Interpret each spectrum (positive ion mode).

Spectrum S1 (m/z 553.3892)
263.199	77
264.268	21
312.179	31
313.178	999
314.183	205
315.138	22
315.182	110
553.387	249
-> Ion formula C30H58NaO5S+; adduct and structure open. This ion alone may not settle the call. It comes off at 529 s.

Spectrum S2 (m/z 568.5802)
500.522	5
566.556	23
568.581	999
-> Likely inorganic or metal-containing ion. A better scan would help confirm this. Confidence 0.71. It comes off at 534 s.

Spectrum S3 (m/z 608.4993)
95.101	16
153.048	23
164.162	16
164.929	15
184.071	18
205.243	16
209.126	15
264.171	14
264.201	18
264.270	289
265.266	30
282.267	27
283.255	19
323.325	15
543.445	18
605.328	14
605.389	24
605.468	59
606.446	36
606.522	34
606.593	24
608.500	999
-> Tentatively the lipid Cer 40:7;O3 (C40H67NO4, [M+H-H2O]+). A better scan would help confirm this. Confidence 0.68. It comes off at 540 s.
Fragment ions: 264.270 = C18H34N+; 608.500 = C40H66NO3+ (precursor)

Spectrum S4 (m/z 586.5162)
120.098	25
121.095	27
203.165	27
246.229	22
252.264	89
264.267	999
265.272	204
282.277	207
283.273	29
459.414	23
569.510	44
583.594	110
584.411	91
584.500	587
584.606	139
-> Ion formula C38H68NO3+; adduct and structure open. A better scan would help confirm this. It comes off at 542 s.

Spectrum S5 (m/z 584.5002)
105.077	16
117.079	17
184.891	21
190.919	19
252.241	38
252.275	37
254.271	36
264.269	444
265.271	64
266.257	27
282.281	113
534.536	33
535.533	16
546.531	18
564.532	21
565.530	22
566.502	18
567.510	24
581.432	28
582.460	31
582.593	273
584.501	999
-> Tentatively the lipid Cer 36:3;O2 (C36H67NO3, [M+Na]+). This ion alone may not settle the call. Confidence 0.53. It comes off at 543 s.
Fragment ions: 282.281 = C18H36NO+; 584.501 = C36H67NNaO3+ (precursor)

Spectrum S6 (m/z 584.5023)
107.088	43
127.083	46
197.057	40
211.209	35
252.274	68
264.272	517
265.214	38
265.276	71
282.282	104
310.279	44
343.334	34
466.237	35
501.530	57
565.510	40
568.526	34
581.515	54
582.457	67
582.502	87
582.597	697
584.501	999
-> Ion formula C36H67NNaO3+; adduct and structure open. This ion alone may not settle the call. It comes off at 545 s.

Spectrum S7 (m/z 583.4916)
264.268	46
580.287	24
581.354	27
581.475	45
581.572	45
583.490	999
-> Ion formula probably C35H67O6+. It comes off at 568 s.

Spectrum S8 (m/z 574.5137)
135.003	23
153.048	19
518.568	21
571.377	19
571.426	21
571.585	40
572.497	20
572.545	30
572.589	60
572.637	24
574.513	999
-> Ion formula C35H69NNaO3+; adduct and structure open. This ion alone may not settle the call. It comes off at 576 s.

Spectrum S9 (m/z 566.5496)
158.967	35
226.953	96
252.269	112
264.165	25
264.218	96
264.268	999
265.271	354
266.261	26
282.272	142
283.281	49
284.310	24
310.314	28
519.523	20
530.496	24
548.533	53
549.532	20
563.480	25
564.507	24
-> Tentatively the lipid Cer 36:1;O2 (C36H71NO3, [M+H]+). A better scan would help confirm this. Confidence 0.61. It comes off at 599 s.
Fragment ions: 252.269 = C17H34N+; 264.268 = C18H34N+

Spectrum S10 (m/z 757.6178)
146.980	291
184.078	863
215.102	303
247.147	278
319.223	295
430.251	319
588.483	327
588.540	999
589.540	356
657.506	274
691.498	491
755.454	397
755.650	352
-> Likely the lipid SM 38:2;O2 (C43H85N2O6P, [M+H]+). It comes off at 599 s.

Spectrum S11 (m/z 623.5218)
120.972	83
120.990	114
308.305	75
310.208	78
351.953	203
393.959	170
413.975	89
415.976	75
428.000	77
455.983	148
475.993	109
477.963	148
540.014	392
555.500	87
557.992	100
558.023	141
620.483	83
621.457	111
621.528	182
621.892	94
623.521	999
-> Ion formula probably C38H71O6+. A better scan would help confirm this. It comes off at 603 s.

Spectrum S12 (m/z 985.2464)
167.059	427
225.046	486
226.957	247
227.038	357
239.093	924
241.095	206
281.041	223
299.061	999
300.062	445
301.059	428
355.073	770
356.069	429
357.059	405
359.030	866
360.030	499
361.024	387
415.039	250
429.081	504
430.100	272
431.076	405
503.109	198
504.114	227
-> Likely siloxane background ion. Confidence 0.95. It comes off at 622 s.

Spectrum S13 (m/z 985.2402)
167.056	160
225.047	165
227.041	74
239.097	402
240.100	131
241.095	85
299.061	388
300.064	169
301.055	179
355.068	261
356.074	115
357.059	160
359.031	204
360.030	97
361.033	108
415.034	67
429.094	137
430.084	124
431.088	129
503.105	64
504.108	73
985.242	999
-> Likely siloxane background ion. Confidence 0.95. It comes off at 624 s.

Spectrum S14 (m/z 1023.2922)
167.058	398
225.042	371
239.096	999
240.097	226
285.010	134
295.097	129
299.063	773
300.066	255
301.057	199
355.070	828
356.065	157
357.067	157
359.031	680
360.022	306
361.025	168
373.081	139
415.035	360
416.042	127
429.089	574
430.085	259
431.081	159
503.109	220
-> Likely siloxane background ion. Confidence 0.95. It comes off at 626 s.

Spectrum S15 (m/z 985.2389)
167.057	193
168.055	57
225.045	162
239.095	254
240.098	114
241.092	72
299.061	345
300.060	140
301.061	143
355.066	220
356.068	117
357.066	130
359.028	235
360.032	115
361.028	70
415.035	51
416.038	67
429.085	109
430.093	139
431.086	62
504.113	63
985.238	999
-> Likely siloxane background ion. Confidence 0.95. It comes off at 629 s.

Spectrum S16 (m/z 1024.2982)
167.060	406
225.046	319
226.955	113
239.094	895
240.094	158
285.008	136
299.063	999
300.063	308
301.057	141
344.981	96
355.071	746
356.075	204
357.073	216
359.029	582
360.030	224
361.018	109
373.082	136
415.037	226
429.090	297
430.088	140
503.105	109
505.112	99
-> Likely siloxane background ion. Confidence 0.95. It comes off at 630 s.

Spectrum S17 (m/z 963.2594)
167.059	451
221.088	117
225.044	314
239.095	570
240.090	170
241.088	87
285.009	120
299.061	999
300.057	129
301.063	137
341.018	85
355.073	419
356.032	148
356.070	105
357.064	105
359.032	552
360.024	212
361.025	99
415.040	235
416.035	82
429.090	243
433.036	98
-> Likely siloxane background ion. Confidence 0.95. It comes off at 631 s.

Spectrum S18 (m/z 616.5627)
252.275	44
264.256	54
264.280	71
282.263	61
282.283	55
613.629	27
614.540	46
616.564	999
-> Ion formula probably C40H74NO3+. A better scan would help confirm this. It comes off at 632 s.

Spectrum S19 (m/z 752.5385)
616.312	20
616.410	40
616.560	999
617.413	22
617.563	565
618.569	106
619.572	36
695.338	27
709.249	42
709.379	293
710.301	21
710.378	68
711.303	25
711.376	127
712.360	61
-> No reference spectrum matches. Ranked ion formulas (unconfirmed): C39H79NO10P+ (53% of fragment height). It comes off at 634 s.

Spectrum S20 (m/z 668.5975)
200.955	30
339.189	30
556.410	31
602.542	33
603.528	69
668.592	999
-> Ion formula C42H79NNaO3+; adduct and structure open. This ion alone may not settle the call. It comes off at 637 s.

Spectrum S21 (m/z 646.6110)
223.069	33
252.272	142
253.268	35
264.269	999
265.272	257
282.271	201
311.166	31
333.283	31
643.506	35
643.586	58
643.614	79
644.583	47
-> Likely the lipid Cer 42:3;O2 (C42H79NO3, [M+H]+). Confidence 0.86. It comes off at 639 s.
Fragment ions: 264.269 = C18H34N+

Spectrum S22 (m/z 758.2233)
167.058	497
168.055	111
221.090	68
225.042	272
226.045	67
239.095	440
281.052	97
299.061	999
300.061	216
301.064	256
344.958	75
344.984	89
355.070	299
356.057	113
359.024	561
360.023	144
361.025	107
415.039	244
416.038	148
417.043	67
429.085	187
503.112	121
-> Likely siloxane background ion. Confidence 0.95. It comes off at 655 s.

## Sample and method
Source given for the study: animalia
Instrument: maXis
Preparation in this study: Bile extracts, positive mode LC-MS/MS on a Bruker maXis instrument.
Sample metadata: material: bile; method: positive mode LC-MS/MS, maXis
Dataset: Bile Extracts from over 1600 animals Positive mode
Keywords: Bile Acids, Animals, Bile Salts
